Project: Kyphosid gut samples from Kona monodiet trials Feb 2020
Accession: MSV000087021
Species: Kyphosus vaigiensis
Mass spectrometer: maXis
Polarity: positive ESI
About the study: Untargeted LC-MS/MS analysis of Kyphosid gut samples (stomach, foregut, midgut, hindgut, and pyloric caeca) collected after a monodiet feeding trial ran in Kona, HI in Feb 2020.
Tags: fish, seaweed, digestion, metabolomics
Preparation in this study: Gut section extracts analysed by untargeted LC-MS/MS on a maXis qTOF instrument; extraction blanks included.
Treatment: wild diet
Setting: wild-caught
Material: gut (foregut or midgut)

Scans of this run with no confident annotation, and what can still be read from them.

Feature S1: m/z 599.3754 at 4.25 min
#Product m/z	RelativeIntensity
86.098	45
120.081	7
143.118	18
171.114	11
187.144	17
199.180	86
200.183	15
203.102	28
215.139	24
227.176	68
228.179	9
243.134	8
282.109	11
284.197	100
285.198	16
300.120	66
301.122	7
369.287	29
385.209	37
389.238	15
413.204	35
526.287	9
Likely formula C28H50N6O8 ([M+H]+, ion C28H51N6O8+). A better scan would help confirm this. Confidence 0.76.
Fragment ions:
- m/z 120.081 C8H10N+
- m/z 143.118 C7H15N2O+
- m/z 187.144 C9H19N2O2+
- m/z 199.180 C11H23N2O+
- m/z 203.102 C8H15N2O4+
- m/z 215.139 C10H19N2O3+
- m/z 227.176 C12H23N2O2+
- m/z 243.134 C11H19N2O4+
- m/z 282.109 C12H16N3O5+
- m/z 284.197 C14H26N3O3+
- m/z 300.120 C12H18N3O6+
- m/z 369.287 C19H37N4O3+
- m/z 385.209 C17H29N4O6+
- m/z 413.204 C18H29N4O7+ (C10H22N2O lost)
- m/z 526.287 C24H40N5O8+ (C4H11N lost)

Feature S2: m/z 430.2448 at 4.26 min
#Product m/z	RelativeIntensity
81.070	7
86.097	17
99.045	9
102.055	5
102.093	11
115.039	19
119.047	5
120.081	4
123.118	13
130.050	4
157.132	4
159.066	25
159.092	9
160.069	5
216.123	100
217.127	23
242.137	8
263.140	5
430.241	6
[M+H]+ of C21H35NO8, probably COC(=O)CCC(=O)OCCN1C(C)(C)CC(OC(=O)CCC(=O)OC)CC1(C)C. Likely class: Carboxylic acids and derivatives. Confidence 0.76.
Ranked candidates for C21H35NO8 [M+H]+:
- COC(=O)CCC(=O)OCCN1C(C)(C)CC(OC(=O)CCC(=O)OC)CC1(C)C, p=0.76
- something else, p=0.24
Fragment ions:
- m/z 81.070 C6H9+
- m/z 86.097 C5H12N+
- m/z 99.045 C5H7O2+
- m/z 102.055 C4H8NO2+
- m/z 115.039 C5H7O3+ (piece *C(=O)CCC(=O)OC)
- m/z 120.081 C8H10N+
- m/z 130.050 C5H8NO3+
- m/z 159.066 C7H11O4+ (piece *CCOC(=O)CCC(=O)OC)
- m/z 216.123 C10H18NO4+
- m/z 430.241 C21H36NO8+ precursor

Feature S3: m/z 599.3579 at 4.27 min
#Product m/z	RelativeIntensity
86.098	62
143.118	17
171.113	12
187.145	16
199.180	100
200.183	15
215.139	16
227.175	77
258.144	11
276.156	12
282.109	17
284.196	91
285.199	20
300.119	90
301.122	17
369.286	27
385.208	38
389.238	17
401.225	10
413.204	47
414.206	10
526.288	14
Small ions: 171.113 C8H15N2O2+, 143.118 C7H15N2O+. No confident formula. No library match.

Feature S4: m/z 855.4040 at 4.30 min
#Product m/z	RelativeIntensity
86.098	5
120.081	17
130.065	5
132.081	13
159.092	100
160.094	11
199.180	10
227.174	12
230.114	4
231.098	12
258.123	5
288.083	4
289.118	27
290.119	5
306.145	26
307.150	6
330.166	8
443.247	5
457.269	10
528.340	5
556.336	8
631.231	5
Best ion formula, uncertain: C44H55N8O10+. Confidence 0.53.
Fragment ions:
- m/z 120.081 C8H10N+
- m/z 130.065 C9H8N+
- m/z 132.081 C9H10N+
- m/z 159.092 C10H11N2+
- m/z 199.180 C11H23N2O+
- m/z 227.174 C8H19N8+
- m/z 231.098 C9H15N2O5+
- m/z 289.118 C15H17N2O4+
- m/z 306.145 C15H20N3O4+
- m/z 330.166 C14H24N3O6+
- m/z 631.231 C34H35N2O10+

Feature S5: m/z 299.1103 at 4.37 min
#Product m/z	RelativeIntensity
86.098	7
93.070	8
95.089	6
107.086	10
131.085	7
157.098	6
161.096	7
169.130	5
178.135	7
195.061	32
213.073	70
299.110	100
Small ions: 131.085 C10H11+, 93.070 C7H9+. No confident formula. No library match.

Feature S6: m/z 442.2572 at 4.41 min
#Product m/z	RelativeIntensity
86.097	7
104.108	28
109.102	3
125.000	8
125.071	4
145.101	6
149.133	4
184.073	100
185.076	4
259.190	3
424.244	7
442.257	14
Tentatively the lipid LPC 11:0;O (C19H40NO8P, [M+H]+). Confidence 0.62.
Fragment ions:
- m/z 86.097 C5H12N+
- m/z 104.108 C5H14NO+
- m/z 125.000 C2H6O4P+
- m/z 145.101 C11H13+
- m/z 184.073 C5H15NO4P+
- m/z 442.257 C19H41NO8P+ precursor

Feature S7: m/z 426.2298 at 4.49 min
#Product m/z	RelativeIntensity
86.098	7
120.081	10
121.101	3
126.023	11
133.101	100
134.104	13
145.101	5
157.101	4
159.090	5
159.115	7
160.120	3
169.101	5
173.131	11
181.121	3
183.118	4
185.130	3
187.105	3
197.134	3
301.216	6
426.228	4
Small ions: 145.101 C11H13+, 133.101 C10H13+, 120.081 C8H10N+. No confident formula. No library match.

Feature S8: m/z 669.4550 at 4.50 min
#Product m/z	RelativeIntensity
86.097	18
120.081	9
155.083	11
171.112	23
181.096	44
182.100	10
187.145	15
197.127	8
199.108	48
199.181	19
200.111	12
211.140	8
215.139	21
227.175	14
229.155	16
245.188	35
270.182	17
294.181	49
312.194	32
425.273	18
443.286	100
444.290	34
Likely formula C33H60N6O8 ([M+H]+, ion C33H61N6O8+). Confidence 0.86.
Fragment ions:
- m/z 86.097 C5H12N+
- m/z 120.081 C8H10N+
- m/z 171.112 C8H15N2O2+
- m/z 181.096 C7H11N5O+•
- m/z 187.145 C9H19N2O2+
- m/z 199.108 C9H15N2O3+
- m/z 199.181 C11H23N2O+
- m/z 211.140 C6H19N4O4+
- m/z 215.139 C10H19N2O3+
- m/z 227.175 C12H23N2O2+
- m/z 229.155 C11H21N2O3+
- m/z 245.188 C15H23N3+•
- m/z 294.181 C15H24N3O3+
- m/z 425.273 C16H37N6O7+
- m/z 443.286 C21H39N4O6+

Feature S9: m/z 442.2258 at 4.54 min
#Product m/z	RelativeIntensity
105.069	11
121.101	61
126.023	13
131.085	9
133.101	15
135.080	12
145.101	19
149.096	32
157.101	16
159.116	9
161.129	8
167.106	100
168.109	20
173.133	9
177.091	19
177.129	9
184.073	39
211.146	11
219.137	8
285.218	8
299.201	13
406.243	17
Small ions: 161.129 C7H17N2O2+, 149.096 C10H13O+, 133.101 C10H13+, 131.085 C10H11+, 121.101 C9H13+. No confident formula. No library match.

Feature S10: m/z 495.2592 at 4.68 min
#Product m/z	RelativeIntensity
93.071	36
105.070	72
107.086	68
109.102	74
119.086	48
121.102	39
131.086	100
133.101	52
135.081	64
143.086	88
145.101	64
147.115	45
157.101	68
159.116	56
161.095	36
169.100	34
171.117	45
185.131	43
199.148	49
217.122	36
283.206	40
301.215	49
Best ion formula, uncertain: C26H39O9+. Confidence 0.65.
Fragment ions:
- m/z 93.071 C7H9+
- m/z 105.070 C8H9+
- m/z 107.086 C8H11+
- m/z 109.102 C8H13+
- m/z 119.086 C9H11+
- m/z 121.102 C9H13+
- m/z 131.086 C10H11+
- m/z 133.101 C10H13+
- m/z 135.081 C9H11O+
- m/z 143.086 C11H11+
- m/z 145.101 C11H13+
- m/z 157.101 C12H13+
- m/z 171.117 C13H15+
- m/z 199.148 C15H19+
- m/z 217.122 C14H17O2+
- m/z 283.206 C20H27O+

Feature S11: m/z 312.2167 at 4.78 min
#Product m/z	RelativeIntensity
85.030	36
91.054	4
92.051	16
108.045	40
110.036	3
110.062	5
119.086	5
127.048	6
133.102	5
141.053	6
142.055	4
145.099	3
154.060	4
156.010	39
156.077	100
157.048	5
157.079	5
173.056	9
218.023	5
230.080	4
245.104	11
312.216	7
No confident formula. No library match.

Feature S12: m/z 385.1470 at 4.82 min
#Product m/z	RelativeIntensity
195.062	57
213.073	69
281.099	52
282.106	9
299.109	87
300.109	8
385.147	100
[M+Na]+ of C16H26O9, probably CC(O)CC(=O)OC(C)CC(=O)OC(C)CC(=O)OC(C)CC(=O)O. Confidence 0.78.
Ranked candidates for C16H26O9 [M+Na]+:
- CC(O)CC(=O)OC(C)CC(=O)OC(C)CC(=O)OC(C)CC(=O)O, p=0.78
- something else, p=0.22
Fragment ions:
- m/z 195.062 C8H12NaO4+ (C8H14O5 lost)
- m/z 213.073 C8H14NaO5+ (C8H12O4 lost)
- m/z 281.099 C12H18NaO6+ (C4H8O3 lost)
- m/z 299.109 C12H20NaO7+ (C4H6O2 lost)
- m/z 385.147 C16H26NaO9+ precursor

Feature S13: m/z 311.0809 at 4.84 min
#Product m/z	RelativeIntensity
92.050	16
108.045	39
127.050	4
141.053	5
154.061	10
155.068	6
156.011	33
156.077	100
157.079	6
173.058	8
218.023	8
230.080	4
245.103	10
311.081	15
[M+H]+ of C12H14N4O4S, probably Sulfadimethoxine, COc1cc(NS(=O)(=O)c2ccc(N)cc2)nc(OC)n1. Likely class: Benzene and substituted derivatives. Confidence 0.79.
Ranked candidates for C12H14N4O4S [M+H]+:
- Sulfadimethoxine, COc1cc(NS(=O)(=O)c2ccc(N)cc2)nc(OC)n1, p=0.79
- sulphamoprine, COc1cc(OC)nc(NS(=O)(=O)c2ccc(N)cc2)n1, p=0.09
- Sulfadoxine, COc1ncnc(NS(=O)(=O)c2ccc(N)cc2)c1OC, p=0.05
- something else, p=0.07
Fragment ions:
- m/z 92.050 C6H6N+ (piece *c1ccc(N)cc1)
- m/z 108.045 C6H6NO+
- m/z 154.061 C6H8N3O2+ (piece *Nc1cc(OC)nc(OC)n1)
- m/z 156.011 C6H6NO2S+ (piece *S(=O)(=O)c1ccc(N)cc1)
- m/z 156.077 C6H10N3O2+ (piece *Nc1cc(OC)nc(OC)n1)
- m/z 218.023 C6H8N3O4S+ (piece *S(=O)(=O)Nc1cc(OC)nc(OC)n1)
- m/z 245.103 C12H13N4O2+ (H2O2S lost)
- m/z 311.081 C12H15N4O4S+ precursor

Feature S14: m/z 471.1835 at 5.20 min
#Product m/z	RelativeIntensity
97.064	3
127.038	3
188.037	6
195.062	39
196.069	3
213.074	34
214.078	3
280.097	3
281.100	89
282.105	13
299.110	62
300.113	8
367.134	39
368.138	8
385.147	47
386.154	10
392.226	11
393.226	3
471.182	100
[M+Na]+ of C20H32O11, probably CC(O)CC(=O)OC(C)CC(=O)OC(C)CC(=O)OC(C)CC(=O)OC(C)CC(=O)O. Likely class: Carboxylic acids and derivatives. Confidence 0.77.
Ranked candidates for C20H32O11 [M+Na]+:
- CC(O)CC(=O)OC(C)CC(=O)OC(C)CC(=O)OC(C)CC(=O)OC(C)CC(=O)O, p=0.77
- something else, p=0.23
Fragment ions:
- m/z 195.062 C8H12NaO4+
- m/z 213.074 C8H14NaO5+
- m/z 281.100 C12H18NaO6+ (C8H14O5 lost)
- m/z 299.110 C12H20NaO7+ (C8H12O4 lost)
- m/z 385.147 C16H26NaO9+ (C4H6O2 lost)
- m/z 471.182 C20H32NaO11+ precursor

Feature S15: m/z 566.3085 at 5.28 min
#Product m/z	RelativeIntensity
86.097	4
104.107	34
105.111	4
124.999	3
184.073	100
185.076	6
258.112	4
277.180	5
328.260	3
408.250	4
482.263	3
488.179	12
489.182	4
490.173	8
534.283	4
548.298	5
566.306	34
Best ion formula, uncertain: C26H49NO10P+. Confidence 0.63.
Fragment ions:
- m/z 104.107 C5H14NO+
- m/z 184.073 C5H15NO4P+
- m/z 258.112 C15H16NO3+
- m/z 277.180 C17H25O3+
- m/z 534.283 C25H45NO9P+ (CH4O lost)
- m/z 548.298 C26H47NO9P+ (H2O lost)
- m/z 566.306 C26H49NO10P+ precursor

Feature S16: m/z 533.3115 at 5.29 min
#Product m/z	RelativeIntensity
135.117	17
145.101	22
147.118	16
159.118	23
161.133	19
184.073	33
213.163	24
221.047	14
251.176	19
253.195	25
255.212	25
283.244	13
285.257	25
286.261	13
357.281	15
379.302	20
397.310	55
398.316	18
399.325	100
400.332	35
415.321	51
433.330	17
Losses from the precursor: C6H8O6 to 357.281. Small ions: 145.101 C11H13+, 135.117 C10H15+. No confident formula. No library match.

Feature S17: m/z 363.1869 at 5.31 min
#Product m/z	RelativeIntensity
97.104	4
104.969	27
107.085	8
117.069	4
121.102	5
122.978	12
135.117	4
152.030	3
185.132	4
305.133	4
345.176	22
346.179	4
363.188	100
Losses from the precursor: H2O to 345.176. Small ions: 135.117 C10H15+, 107.085 C8H11+. No confident formula. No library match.

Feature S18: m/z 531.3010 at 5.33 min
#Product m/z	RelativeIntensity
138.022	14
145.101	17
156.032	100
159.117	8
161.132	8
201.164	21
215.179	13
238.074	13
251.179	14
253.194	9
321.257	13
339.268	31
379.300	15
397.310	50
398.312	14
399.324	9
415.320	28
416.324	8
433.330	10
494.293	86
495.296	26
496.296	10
Best ion formula, uncertain: C27H47O8S+. A better scan would help confirm this.

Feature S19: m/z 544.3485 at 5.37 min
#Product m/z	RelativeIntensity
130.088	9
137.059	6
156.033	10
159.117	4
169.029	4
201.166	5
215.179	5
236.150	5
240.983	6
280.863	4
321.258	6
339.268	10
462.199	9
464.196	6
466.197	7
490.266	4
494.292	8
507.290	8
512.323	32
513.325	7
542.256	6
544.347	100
Losses from the precursor: CH4O to 512.323. Small ions: 159.117 C12H15+. No confident formula. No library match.

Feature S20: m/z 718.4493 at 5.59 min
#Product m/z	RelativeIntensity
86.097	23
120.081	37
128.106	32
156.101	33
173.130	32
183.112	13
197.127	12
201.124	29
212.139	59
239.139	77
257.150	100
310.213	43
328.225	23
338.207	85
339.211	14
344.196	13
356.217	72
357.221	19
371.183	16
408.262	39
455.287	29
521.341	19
Small ions: 120.081 C8H10N+. No confident formula. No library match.

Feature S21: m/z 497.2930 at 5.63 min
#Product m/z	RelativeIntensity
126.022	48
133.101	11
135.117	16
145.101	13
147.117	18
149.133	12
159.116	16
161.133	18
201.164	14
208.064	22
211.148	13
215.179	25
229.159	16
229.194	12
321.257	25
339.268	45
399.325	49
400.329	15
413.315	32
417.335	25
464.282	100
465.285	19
Ion formula C27H45O6S+; adduct and structure open. Likely class: Steroids and steroid derivatives. A better scan would help confirm this. Confidence 0.98.
Fragment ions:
- m/z 133.101 C10H13+
- m/z 135.117 C10H15+
- m/z 145.101 C11H13+
- m/z 147.117 C11H15+
- m/z 149.133 C11H17+
- m/z 159.116 C12H15+
- m/z 161.133 C12H17+
- m/z 201.164 C15H21+
- m/z 211.148 C16H19+
- m/z 215.179 C16H23+
- m/z 229.159 C16H21O+
- m/z 339.268 C24H35O+ (C3H10O5S lost)
- m/z 399.325 C27H43O2+ (H2O4S lost)
- m/z 417.335 C27H45O3+ (SO3 lost)

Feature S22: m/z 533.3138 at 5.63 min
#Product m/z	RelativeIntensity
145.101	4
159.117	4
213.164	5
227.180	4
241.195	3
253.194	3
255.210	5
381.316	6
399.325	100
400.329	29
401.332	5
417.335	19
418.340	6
Ion formula C27H49O8S+; adduct and structure open.
